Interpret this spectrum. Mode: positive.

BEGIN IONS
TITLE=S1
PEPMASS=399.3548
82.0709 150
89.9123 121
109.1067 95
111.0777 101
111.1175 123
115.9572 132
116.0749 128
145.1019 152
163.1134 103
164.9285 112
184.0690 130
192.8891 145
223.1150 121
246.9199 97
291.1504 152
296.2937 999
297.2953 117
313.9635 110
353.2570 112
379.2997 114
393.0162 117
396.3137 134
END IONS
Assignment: Ion formula C23H47N2O3+; adduct and structure open. A better scan would help confirm this. Some main peaks are unassigned, so the spectrum may be mixed. RT = 404 s

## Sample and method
Source given for the study: Homo sapiens
Acquired on: maXis
Preparation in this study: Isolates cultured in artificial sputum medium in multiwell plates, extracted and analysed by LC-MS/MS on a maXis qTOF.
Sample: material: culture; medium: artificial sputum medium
Data set: CF Strains ASM Media
Accession: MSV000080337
